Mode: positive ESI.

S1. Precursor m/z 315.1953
81.070/20% = C6H9+
93.070/19% = C7H9+
95.086/33% = C7H11+
107.086/21% = C8H11+
109.101/30% = C8H13+
115.087/100%
116.071/19%
119.086/19% = C9H11+
121.101/17% = C9H13+
145.101/17% = C11H13+
157.101/18% = C12H13+
159.117/19% = C12H15+
201.127/21% = C14H17O+
226.216/66%
227.143/16% = C16H19O+
269.190/67% = C19H25O+
297.184/45%
315.195/83% = C20H27O3+ (precursor)
Which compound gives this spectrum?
The ion is C20H27O3+. It comes off at 9.5 min.
Chance of each structure: 4-Oxoretinoic acid, CC(C=CC1=C(C)C(=O)CCC1(C)C)=CC=CC(C)=CC(=O)O as [M+H]+: 16%; CC(C)(O)c1ccc2c(c1)C(O)CC1C(C)(C(=O)O)CCCC21C as [M+H-H2O]+: 8%; CC1CC(O)C2(C)C(C(=O)O)=CCCC2C1(C)CCc1ccoc1 as [M+H-H2O]+: 3%; none of these: 73%

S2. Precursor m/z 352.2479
95.086/38% = C7H11+
107.086/50% = C8H11+
109.101/71% = C8H13+
119.086/33% = C9H11+
121.101/35% = C9H13+
133.101/30% = C10H13+
143.107/31% = C8H15O2+
145.101/31% = C11H13+
147.117/45% = C11H15+
159.117/34% = C12H15+
171.102/62% = C9H15O3+
183.102/46% = C10H15O3+
264.193/49%
271.205/94% = C19H27O+
289.216/35% = C19H29O2+
299.200/52% = C20H27O2+
317.210/100%
335.221/90%
Best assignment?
Ion C20H34NO4+, likely [M+NH4]+ of C20H30O4; structure open. It comes off at 9.5 min.

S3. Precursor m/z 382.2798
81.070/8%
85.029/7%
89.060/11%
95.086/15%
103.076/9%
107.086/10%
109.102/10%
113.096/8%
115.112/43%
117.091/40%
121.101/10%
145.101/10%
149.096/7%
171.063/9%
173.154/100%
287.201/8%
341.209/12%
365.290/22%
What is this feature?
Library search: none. Ranked ion formulas (unconfirmed): C18H40NO7+ 0.73. The first would be C18H36O7 as [M+NH4]+. If C18H40NO7+: peaks explained: 173.154 C10H21O2+, 149.096 C10H13O+, 145.101 C11H13+, 121.101 C9H13+, 117.091 C6H13O2+, 115.112 C7H15O+, 113.096 C7H13O+, 109.102 C8H13+, 107.086 C8H11+, 103.076 C5H11O2+, 95.086 C7H11+, 89.060 C4H9O2+, 85.029 C4H5O2+, 81.070 C6H9+. It comes off at 9.7 min.

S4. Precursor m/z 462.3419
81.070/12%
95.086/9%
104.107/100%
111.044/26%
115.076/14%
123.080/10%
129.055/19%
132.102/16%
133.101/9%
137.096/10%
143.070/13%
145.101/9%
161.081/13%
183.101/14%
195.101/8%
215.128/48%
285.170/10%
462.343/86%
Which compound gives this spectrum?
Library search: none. Ranked ion formulas (unconfirmed): C24H48NO7+ 0.69. If C24H48NO7+: fragments: 215.128 C11H19O4+, 183.101 C10H15O3+, 161.081 C7H13O4+, 145.101 C11H13+, 143.070 C7H11O3+, 137.096 C9H13O+, 133.101 C10H13+, 129.055 C6H9O3+, 123.080 C8H11O+, 115.076 C6H11O2+, 111.044 C6H7O2+, 95.086 C7H11+, 81.070 C6H9+. It comes off at 9.9 min.

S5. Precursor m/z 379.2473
81.070/22% = C6H9+
83.050/23% = C5H7O+
95.050/15% = C6H7O+
95.086/27% = C7H11+
105.070/32% = C8H9+
107.086/38% = C8H11+
109.101/22% = C8H13+
119.086/24% = C9H11+
121.101/20% = C9H13+
123.081/15% = C8H11O+
137.096/20% = C9H13O+
142.939/19%
147.117/66% = C11H15+
149.132/38% = C11H17+
165.127/100% = C11H17O+
301.216/22% = C20H29O2+
311.126/87%
379.246/30% = C22H35O5+ (precursor)
What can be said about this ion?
Ion C22H35O5+, likely [M+H]+ of C22H34O5; structure open. It comes off at 9.9 min.

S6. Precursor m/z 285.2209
81.070/36% = C6H9+
85.065/44% = C5H9O+
95.086/40% = C7H11+
107.086/26% = C8H11+
109.101/37% = C8H13+
119.086/26% = C9H11+
131.086/21% = C10H11+
133.101/29% = C10H13+
145.101/32% = C11H13+
149.060/79%
150.063/100%
159.117/29% = C12H15+
183.117/38% = C14H15+
211.148/24% = C16H19+
225.127/31%
227.180/23% = C17H23+
267.212/24%
285.221/69% = C20H29O+ (precursor)
Best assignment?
The ion is C20H29O+. It comes off at 10.0 min.

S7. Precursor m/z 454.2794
81.070/20% = C6H9+
86.097/40%
95.086/23% = C7H11+
107.086/22% = C8H11+
109.101/33% = C8H13+
119.086/22% = C9H11+
121.101/19% = C9H13+
135.117/21% = C10H15+
137.096/54% = C9H13O+
145.101/42% = C11H13+
147.117/27% = C11H15+
163.112/42% = C11H15O+
181.122/28% = C11H17O2+
239.143/18% = C17H19O+
271.206/22% = C19H27O+
281.189/24%
299.200/100%
317.211/29% = C20H29O3+
What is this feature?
The ion is C24H40NO7+. It comes off at 10.0 min.

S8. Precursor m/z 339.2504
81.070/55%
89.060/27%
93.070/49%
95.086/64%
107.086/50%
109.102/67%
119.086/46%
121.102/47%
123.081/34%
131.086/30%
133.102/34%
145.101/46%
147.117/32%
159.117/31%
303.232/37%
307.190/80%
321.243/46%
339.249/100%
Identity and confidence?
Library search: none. Formula: undetermined. By mass alone: 133.102 C10H13+, 131.086 C10H11+, 123.081 C8H11O+, 121.102 C9H13+, 119.086 C9H11+, 109.102 C8H13+, 107.086 C8H11+, 95.086 C7H11+, 93.070 C7H9+, 81.070 C6H9+. It comes off at 10.0 min.

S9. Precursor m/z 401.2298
81.070/3% = C6H9+
93.070/3% = C7H9+
95.086/4% = C7H11+
107.086/5% = C8H11+
109.101/3% = C8H13+
119.086/3% = C9H11+
133.101/3% = C10H13+
135.081/8% = C9H11O+
175.111/3% = C12H15O+
177.089/11% = C9H14NaO2+
185.096/8% = C13H13O+
189.127/3% = C13H17O+
219.138/3% = C14H19O2+
241.158/3% = C17H21O+
282.279/3%
341.209/18% = C20H30NaO3+
343.131/9%
401.229/100% = C22H34NaO5+ (precursor)
Which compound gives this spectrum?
Ion C22H34NaO5+, likely [M+Na]+ of C22H34O5; structure open. It comes off at 10.1 min.

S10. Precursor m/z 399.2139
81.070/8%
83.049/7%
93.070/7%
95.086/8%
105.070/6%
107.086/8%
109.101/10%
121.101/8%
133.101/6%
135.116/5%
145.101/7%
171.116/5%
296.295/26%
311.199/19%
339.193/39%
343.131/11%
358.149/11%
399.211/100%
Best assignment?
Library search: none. Formula: undetermined. Precursor loses C2H4O2 to 339.193. By mass alone: 121.101 C9H13+, 109.101 C8H13+, 107.086 C8H11+, 105.070 C8H9+, 95.086 C7H11+, 93.070 C7H9+, 83.049 C5H7O+, 81.070 C6H9+. It comes off at 10.3 min.

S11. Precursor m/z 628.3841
87.045/8% = C4H7O2+
89.060/53%
105.070/100% = C8H9+
121.065/19% = C8H9O+
131.085/5% = C10H11+
133.086/37%
147.081/8% = C10H11O+
149.096/3%
165.091/11% = C10H13O2+
177.112/10%
209.117/5% = C12H17O3+
225.127/21% = C16H17O+
269.153/12% = C18H21O2+
313.179/5% = C20H25O3+
373.216/6%
403.232/8%
507.295/12% = C28H43O8+
Best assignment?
Ion formula probably C36H54NO8+. It comes off at 10.4 min.

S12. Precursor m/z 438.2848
87.045/21% = C4H7O2+
89.060/51%
103.039/87% = C4H7O3+
109.102/21% = C8H13+
121.087/28% = C5H13O3+
131.070/22% = C6H11O3+
133.086/44%
137.096/22% = C9H13O+
147.117/37% = C11H15+
165.127/46% = C11H17O+
207.122/33% = C9H19O5+
235.119/20% = C10H19O6+
253.129/48%
268.978/22%
285.010/33%
301.217/49% = C20H29O2+
315.082/100%
345.009/37%
Annotation?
Ion formula probably C24H40NO6+. It comes off at 10.4 min.
Chance of each structure for C24H36O6 [M+NH4]+: CCCC(=O)OC1CC2C(C)(C)CCCC2(C)C2CCC3C(=O)OC4OC(O)C12C43: 9%; CC(=O)OCC12CCCC(C)(C)C1CCC1(C)C3COC(=O)C3C(OC(C)=O)CC12: 3%; none of these: 88%

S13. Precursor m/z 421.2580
80.948/30%
90.977/23%
95.086/28% = C7H11+
105.070/25% = C8H9+
107.086/32% = C8H11+
109.102/31% = C8H13+
119.086/24% = C9H11+
146.982/100%
147.117/26% = C11H15+
165.128/25% = C11H17O+
194.115/53%
221.055/19%
233.153/59% = C15H21O2+
268.978/47%
285.009/39%
301.215/23%
321.143/80%
345.009/42%
Identity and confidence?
Ion formula probably C24H37O6+. It comes off at 10.5 min.
Chance of each structure for C24H36O6 [M+H]+: CCCC(=O)OC1CC2C(C)(C)CCCC2(C)C2CCC3C(=O)OC4OC(O)C12C43: 10%; none of these: 90%

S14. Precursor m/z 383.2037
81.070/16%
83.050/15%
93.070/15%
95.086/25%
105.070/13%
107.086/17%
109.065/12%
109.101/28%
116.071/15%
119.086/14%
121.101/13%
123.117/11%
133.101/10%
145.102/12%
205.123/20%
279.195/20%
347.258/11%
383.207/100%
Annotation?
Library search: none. Formula: undetermined. By mass alone: 145.102 C11H13+, 133.101 C10H13+, 123.117 C9H15+, 121.101 C9H13+, 119.086 C9H11+, 116.071 C5H10NO2+, 109.101 C8H13+, 109.065 C7H9O+, 107.086 C8H11+, 105.070 C8H9+, 95.086 C7H11+, 93.070 C7H9+, 81.070 C6H9+. It comes off at 10.5 min.

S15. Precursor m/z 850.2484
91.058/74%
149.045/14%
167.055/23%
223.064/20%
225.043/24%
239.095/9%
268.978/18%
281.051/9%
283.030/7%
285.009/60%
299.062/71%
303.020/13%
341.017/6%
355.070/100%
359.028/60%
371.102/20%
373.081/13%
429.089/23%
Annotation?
Likely siloxane background ion. It comes off at 11.1 min.

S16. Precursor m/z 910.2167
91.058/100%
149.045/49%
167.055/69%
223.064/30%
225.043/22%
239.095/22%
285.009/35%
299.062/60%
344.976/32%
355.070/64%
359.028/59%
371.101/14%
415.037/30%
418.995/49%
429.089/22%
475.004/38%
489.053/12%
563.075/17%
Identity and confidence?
Likely siloxane background ion. It comes off at 11.2 min.

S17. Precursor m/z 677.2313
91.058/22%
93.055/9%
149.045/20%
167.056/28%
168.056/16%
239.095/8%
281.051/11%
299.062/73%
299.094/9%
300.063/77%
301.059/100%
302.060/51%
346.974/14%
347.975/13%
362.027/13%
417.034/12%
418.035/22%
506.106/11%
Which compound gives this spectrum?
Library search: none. Formula: undetermined. By mass alone: 168.056 C10H6N3+, 149.045 C5H9O5+, 93.055 C3H9O3+. It comes off at 11.4 min.

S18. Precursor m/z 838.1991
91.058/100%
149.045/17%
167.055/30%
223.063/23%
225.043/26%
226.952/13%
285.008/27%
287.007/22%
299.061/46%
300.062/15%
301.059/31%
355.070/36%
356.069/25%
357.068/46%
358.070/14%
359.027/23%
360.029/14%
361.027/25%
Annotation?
Likely siloxane background ion. It comes off at 12.6 min.

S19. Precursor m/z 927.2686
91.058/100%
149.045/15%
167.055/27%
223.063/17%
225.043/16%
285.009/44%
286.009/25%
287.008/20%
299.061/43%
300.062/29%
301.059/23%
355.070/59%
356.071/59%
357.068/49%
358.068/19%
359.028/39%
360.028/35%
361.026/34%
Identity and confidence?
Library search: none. Formula: undetermined. By mass alone: 149.045 C5H9O5+. It comes off at 12.7 min.

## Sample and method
Source given for the study: environmental samples
Instrument: Q Exactive
Sample metadata: method: C18 reverse phase, Q Exactive; setting: nearshore; depth (m): 10; material: seawater dissolved organic matter; extract: solid phase extraction (PPL), methanol elution
Data set: DOM samples from Aruba 2019
